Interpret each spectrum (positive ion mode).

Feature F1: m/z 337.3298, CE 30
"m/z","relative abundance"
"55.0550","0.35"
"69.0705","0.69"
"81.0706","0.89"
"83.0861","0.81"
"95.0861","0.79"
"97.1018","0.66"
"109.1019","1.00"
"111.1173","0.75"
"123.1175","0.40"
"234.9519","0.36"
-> Best ion formula, uncertain: C22H42NO+. The selected precursor is its M+1 isotope peak. Confidence 0.54. RT = 25.0 min

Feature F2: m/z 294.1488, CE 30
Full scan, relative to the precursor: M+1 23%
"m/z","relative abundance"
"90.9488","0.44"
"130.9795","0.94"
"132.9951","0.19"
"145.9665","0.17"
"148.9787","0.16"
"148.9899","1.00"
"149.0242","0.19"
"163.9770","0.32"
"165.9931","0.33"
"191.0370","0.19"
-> Reads as iron adduct ion (FeC12H30O4+). Confidence 0.76. RT = 25.0 min

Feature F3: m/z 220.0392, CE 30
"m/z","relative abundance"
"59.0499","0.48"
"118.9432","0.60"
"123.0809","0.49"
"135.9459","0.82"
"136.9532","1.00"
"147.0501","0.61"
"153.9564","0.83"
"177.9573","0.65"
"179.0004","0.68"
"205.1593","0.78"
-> Formula: undetermined. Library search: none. RT = 25.0 min

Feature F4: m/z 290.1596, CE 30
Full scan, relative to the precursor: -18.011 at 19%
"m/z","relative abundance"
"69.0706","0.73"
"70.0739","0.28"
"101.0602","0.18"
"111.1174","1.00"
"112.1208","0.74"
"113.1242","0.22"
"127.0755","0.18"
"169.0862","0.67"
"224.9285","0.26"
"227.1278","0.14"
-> Best ion formula, uncertain: C13H24NO6+. Confidence 0.64. RT = 25.1 min.
Peak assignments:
- m/z 69.0706 C5H9+
- m/z 101.0602 C5H9O2+
- m/z 111.1174 C8H15+
- m/z 127.0755 C7H11O2+
- m/z 169.0862 C9H13O3+
- m/z 227.1278 C12H19O4+ (loss of CH5NO2)

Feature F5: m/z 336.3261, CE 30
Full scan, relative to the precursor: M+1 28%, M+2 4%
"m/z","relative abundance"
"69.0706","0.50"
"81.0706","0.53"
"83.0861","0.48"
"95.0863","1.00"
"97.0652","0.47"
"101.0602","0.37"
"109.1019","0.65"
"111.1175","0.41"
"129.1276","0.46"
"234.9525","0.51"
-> Best ion formula, uncertain: C22H42NO+. Confidence 0.74. RT = 25.1 min.
Peak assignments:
- m/z 69.0706 C5H9+
- m/z 81.0706 C6H9+
- m/z 83.0861 C6H11+
- m/z 95.0863 C7H11+
- m/z 97.0652 C6H9O+
- m/z 109.1019 C8H13+
- m/z 111.1175 C8H15+
- m/z 129.1276 C8H17O+

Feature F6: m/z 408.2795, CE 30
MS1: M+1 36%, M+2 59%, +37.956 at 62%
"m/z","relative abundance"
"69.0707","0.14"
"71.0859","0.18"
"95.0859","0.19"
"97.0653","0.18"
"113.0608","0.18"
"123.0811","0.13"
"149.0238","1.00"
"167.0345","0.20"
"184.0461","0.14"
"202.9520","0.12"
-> Formula: undetermined. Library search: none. RT = 25.1 min

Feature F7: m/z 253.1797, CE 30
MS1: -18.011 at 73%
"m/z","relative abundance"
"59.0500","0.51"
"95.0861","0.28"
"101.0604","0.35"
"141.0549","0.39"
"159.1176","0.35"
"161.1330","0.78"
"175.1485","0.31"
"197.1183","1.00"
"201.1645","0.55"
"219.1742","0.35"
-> Likely formula C15H24O3 ([M+H]+, ion C15H25O3+). Confidence 0.87. RT = 25.1 min.
Peak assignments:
- m/z 59.0500 C3H7O+
- m/z 95.0861 C7H11+
- m/z 101.0604 C5H9O2+
- m/z 141.0549 C7H9O3+
- m/z 159.1176 C12H15+ (loss of C3H10O3)
- m/z 161.1330 C12H17+ (loss of C3H8O3)
- m/z 175.1485 C13H19+ (loss of C2H6O3)
- m/z 197.1183 C11H17O3+ (loss of C4H8)

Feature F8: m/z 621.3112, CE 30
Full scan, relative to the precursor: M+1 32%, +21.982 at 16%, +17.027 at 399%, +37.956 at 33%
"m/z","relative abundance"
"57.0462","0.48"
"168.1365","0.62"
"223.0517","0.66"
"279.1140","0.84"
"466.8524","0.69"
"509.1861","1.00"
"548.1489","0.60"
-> Best ion formula, uncertain: C33H51O7P2+. This ion alone may not settle the call. RT = 25.2 min

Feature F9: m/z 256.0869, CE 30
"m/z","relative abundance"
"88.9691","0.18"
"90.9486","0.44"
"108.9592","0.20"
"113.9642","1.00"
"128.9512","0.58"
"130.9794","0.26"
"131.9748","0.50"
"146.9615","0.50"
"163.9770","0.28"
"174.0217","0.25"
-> Reads as iron adduct ion (FeC10H20N2O2+). Confidence 0.95. RT = 25.2 min

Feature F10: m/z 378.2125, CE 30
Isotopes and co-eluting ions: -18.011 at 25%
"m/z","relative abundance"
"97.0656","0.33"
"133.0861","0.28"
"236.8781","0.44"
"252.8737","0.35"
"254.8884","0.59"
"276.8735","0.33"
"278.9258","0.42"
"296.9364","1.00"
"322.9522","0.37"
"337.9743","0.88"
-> Formula: undetermined. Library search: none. RT = 25.3 min

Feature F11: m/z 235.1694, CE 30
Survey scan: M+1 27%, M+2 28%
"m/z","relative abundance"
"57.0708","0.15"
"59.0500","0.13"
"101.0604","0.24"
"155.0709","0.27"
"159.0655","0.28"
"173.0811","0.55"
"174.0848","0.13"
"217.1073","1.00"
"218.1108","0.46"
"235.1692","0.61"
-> Best ion formula, uncertain: C15H23O2+. This spectrum alone may not be enough to confirm it. Some main peaks are unassigned, so the spectrum may be mixed. RT = 25.4 min

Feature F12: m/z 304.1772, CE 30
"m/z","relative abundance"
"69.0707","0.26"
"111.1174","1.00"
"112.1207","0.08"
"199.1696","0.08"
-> Best ion formula, uncertain: C15H22N5O2+. This spectrum alone may not be enough to confirm it. Confidence 0.67. The spectrum may be mixed. RT = 25.4 min.
Possible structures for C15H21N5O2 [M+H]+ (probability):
- N=C(N)NCCCC1NC(=O)C(Cc2ccccc2)NC1=O (48%)
- not listed (52%)
Peak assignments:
- m/z 69.0707 C5H9+
- m/z 111.1174 C8H15+

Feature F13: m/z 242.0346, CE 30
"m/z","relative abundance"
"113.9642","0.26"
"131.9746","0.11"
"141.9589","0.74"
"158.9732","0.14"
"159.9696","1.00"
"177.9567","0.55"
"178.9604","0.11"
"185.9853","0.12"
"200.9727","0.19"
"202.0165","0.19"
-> Reads as inorganic or metal-containing ion. Confidence 0.80. RT = 25.6 min

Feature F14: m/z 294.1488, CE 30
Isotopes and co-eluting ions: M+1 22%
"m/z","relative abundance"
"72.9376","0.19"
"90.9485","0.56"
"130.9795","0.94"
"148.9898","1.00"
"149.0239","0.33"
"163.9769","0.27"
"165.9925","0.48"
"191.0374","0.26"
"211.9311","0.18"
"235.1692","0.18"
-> Reads as iron adduct ion (FeC12H30O4+). Confidence 0.76. RT = 25.6 min

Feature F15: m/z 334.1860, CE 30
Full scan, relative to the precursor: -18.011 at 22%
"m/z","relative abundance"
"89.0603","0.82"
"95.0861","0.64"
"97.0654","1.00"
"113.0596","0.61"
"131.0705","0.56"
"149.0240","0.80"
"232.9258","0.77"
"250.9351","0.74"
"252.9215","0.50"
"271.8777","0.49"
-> Best ion formula, uncertain: C15H28NO7+. This spectrum alone may not be enough to confirm it. Confidence 0.82. RT = 25.6 min.
Peak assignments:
- m/z 89.0603 C4H9O2+
- m/z 95.0861 C7H11+
- m/z 97.0654 C6H9O+
- m/z 113.0596 C6H9O2+
- m/z 131.0705 C6H11O3+
- m/z 149.0240 C8H5O3+

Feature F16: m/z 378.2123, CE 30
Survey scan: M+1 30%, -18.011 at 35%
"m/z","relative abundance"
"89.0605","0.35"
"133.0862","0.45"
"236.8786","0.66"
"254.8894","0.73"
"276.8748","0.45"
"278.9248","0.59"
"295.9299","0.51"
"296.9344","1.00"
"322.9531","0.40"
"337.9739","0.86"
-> Formula: undetermined. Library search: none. RT = 25.7 min

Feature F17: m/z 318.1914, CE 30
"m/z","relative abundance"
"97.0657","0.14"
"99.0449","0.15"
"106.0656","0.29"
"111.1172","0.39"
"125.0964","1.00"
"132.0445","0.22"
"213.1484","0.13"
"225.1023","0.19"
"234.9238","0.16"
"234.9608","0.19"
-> Best ion formula, uncertain: C15H28NO6+. Confidence 0.78. The spectrum may be mixed. RT = 25.7 min.
Peak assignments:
- m/z 97.0657 C6H9O+
- m/z 99.0449 C5H7O2+
- m/z 111.1172 C8H15+
- m/z 125.0964 C8H13O+
- m/z 213.1484 C12H21O3+

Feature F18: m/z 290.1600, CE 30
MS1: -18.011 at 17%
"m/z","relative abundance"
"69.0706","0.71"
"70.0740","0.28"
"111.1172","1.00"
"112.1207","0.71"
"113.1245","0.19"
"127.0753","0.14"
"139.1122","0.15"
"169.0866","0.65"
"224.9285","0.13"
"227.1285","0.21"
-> Best ion formula, uncertain: C13H24NO6+. Confidence 0.64. RT = 25.7 min.
Peak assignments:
- m/z 69.0706 C5H9+
- m/z 111.1172 C8H15+
- m/z 127.0753 C7H11O2+
- m/z 139.1122 C9H15O+
- m/z 169.0866 C9H13O3+
- m/z 227.1285 C12H19O4+ (loss of CH5NO2)

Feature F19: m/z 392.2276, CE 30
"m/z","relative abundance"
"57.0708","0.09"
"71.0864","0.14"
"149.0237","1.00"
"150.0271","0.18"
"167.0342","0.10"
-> Best ion formula, uncertain: C18H34NO8+. This spectrum alone may not be enough to confirm it. Confidence 0.58. The spectrum may be mixed. RT = 25.7 min.
Peak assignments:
- m/z 57.0708 C4H9+
- m/z 71.0864 C5H11+
- m/z 149.0237 C8H5O3+
- m/z 167.0342 C8H7O4+

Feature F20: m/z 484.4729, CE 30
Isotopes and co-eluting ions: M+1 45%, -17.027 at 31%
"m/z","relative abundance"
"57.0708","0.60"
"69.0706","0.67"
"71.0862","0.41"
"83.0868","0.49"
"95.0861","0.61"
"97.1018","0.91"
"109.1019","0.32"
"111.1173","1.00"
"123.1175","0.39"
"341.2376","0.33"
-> Best ion formula, uncertain: C30H62NO3+. Confidence 0.73. RT = 25.8 min.
Peak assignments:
- m/z 57.0708 C4H9+
- m/z 69.0706 C5H9+
- m/z 71.0862 C5H11+
- m/z 83.0868 C6H11+
- m/z 95.0861 C7H11+
- m/z 97.1018 C7H13+
- m/z 109.1019 C8H13+
- m/z 111.1173 C8H15+
- m/z 123.1175 C9H15+

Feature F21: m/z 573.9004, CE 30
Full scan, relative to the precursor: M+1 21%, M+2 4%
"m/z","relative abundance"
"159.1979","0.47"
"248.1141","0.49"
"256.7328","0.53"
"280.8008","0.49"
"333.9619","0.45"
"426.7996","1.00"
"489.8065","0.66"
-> Reads as inorganic or metal-containing ion. Confidence 0.65. RT = 25.8 min

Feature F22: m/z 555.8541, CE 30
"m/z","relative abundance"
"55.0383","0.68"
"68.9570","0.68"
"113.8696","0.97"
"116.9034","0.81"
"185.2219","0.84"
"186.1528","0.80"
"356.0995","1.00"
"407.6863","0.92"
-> Reads as inorganic or metal-containing ion. This scan alone may not settle the call. Confidence 0.78. RT = 25.8 min

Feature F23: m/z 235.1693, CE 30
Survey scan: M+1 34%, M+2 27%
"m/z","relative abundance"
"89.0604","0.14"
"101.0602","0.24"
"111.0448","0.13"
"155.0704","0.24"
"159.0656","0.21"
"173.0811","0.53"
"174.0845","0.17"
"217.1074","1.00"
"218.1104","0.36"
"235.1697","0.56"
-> Best ion formula, uncertain: C15H23O2+. This spectrum alone may not be enough to confirm it. Some main peaks are unassigned, so the spectrum may be mixed. RT = 25.8 min

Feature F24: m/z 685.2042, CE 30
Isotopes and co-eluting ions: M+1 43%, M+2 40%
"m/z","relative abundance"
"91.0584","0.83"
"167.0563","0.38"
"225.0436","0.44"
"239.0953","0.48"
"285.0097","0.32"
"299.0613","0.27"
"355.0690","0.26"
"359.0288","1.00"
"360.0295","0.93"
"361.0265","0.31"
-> Reads as siloxane background ion. Confidence 0.95. RT = 25.9 min

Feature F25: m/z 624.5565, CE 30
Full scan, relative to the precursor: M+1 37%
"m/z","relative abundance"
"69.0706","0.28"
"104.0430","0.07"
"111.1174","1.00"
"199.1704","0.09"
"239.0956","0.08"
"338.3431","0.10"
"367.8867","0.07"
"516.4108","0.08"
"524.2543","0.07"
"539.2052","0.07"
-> Tentative formulas, best first: C38H74NO5+ (30% of fragment height). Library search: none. RT = 25.9 min

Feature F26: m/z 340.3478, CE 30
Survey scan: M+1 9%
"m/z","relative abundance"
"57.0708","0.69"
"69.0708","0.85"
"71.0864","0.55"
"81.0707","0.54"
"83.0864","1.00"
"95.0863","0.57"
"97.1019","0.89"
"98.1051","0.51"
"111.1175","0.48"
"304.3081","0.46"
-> Formula: undetermined. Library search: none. RT = 25.9 min

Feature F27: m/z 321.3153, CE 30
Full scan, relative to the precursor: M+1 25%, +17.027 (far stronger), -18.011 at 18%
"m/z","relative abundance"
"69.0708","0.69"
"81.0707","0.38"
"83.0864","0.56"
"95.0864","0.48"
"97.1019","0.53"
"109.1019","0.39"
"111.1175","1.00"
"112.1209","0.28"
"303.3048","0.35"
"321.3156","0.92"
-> The ion is C22H41O+. Confidence 0.99. RT = 26.0 min.
Peak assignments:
- m/z 69.0708 C5H9+
- m/z 81.0707 C6H9+
- m/z 83.0864 C6H11+
- m/z 95.0864 C7H11+
- m/z 97.1019 C7H13+
- m/z 109.1019 C8H13+
- m/z 111.1175 C8H15+
- m/z 303.3048 C22H39+ (loss of H2O)
- m/z 321.3156 precursor

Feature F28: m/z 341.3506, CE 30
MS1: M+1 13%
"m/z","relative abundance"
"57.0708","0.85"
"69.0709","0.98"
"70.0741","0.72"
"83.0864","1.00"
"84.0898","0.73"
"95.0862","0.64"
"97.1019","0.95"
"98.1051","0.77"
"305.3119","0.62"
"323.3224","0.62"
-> Formula: undetermined. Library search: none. RT = 26.0 min

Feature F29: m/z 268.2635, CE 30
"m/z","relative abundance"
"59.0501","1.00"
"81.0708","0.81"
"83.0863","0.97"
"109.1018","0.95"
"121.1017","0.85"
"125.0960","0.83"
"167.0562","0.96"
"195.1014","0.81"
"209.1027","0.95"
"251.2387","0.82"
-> Best ion formula, uncertain: C17H34NO+. Confidence 0.80. RT = 26.0 min.
Peak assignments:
- m/z 59.0501 C3H7O+
- m/z 81.0708 C6H9+
- m/z 83.0863 C6H11+
- m/z 109.1018 C8H13+
- m/z 121.1017 C9H13+
- m/z 125.0960 C8H13O+

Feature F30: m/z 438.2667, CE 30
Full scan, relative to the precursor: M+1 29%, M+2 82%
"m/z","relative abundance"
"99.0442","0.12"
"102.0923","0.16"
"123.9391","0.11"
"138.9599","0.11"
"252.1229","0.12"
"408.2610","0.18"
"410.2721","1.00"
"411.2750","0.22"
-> Mass differences fit CO to 410.2721. Formula: undetermined. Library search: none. RT = 26.0 min

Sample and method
Source given for the study: Reticulitermes speratus
Instrument: Q Exactive
Sample metadata: tissue: Queen food; organism: Reticulitermes speratus; isolate: QF_MT552
